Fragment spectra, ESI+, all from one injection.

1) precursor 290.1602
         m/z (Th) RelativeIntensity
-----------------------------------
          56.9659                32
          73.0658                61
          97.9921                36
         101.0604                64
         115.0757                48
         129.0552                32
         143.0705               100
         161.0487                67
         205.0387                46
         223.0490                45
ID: Ion C13H24NO6+, likely [M+NH4]+ of C13H20O6; structure open. This scan alone may not settle the call. Confidence 0.73. Retention time: 7.9 min.
Peak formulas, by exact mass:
73.0658 C4H9O+
101.0604 C5H9O2+
115.0757 C6H11O2+
129.0552 C6H9O3+

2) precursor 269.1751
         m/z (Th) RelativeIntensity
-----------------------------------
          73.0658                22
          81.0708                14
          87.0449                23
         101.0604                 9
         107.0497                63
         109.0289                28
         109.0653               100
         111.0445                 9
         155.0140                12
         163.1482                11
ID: Ion C15H25O4+, likely [M+H]+ of C15H24O4; structure open. Confidence 0.83. Retention time: 7.9 min.
Peak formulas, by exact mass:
73.0658 C4H9O+
81.0708 C6H9+
87.0449 C4H7O2+
101.0604 C5H9O2+
107.0497 C7H7O+
109.0289 C6H5O2+
109.0653 C7H9O+
111.0445 C6H7O2+
163.1482 C12H19+

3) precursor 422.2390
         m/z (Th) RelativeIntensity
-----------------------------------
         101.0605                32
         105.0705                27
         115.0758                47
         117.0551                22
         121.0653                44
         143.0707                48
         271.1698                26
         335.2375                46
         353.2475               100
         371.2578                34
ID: By mass alone: 117.0551 C5H9O3+, 105.0705 C8H9+, 101.0605 C5H9O2+. Retention time: 7.9 min.

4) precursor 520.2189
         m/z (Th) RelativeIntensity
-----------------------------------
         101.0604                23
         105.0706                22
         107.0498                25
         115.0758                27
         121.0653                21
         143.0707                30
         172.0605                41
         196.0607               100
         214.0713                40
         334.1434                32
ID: Ion formula probably C26H34NO10+. This scan alone may not settle the call. Confidence 0.74. Retention time: 7.8 min.
Peak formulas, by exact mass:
101.0604 C5H9O2+
105.0706 C8H9+
107.0498 C7H7O+
115.0758 C6H11O2+
121.0653 C8H9O+
172.0605 C7H10NO4+
196.0607 C9H10NO4+
214.0713 C9H12NO5+
334.1434 C18H22O6+•

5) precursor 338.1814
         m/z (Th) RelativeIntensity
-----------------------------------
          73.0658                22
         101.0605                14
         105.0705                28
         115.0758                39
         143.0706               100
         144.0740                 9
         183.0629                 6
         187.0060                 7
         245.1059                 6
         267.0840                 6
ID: Ion formula probably C14H28NO8+. Another ion of the same compound would help confirm this. Confidence 0.63. Retention time: 7.9 min.
Peak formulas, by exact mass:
73.0658 C4H9O+
101.0605 C5H9O2+
105.0705 C8H9+
115.0758 C6H11O2+

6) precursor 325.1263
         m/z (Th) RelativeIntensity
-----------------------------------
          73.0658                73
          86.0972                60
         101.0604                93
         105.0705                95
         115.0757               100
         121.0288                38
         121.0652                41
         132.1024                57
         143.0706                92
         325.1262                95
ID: By mass alone: 105.0705 C8H9+, 101.0604 C5H9O2+, 86.0972 C5H12N+, 73.0658 C4H9O+. Possible markers: 86.0972 (leucine or isoleucine immonium). Retention time: 7.9 min.

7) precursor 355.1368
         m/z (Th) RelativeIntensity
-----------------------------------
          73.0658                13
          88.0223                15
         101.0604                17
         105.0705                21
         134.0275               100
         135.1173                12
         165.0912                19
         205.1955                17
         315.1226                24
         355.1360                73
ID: Ion formula probably C15H24NaO8+. Another ion of the same compound would help confirm this. Retention time: 7.9 min.

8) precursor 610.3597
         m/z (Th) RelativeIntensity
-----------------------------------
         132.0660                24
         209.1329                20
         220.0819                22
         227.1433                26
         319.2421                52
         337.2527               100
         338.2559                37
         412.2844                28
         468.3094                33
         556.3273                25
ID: By mass alone: 132.0660 C5H10NO3+. Ranked ion formulas (unconfirmed): C32H52NO10+ (score 0.18, explains 100%). Retention time: 7.9 min.

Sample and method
Species: Fusarium fujikuroi
Instrument: Q Exactive
Material: culture extract
Treatment: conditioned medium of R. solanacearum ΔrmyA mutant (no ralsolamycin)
Medium: high-nitrogen ICI medium (60 mM NH4NO3)
Study: Fusarium
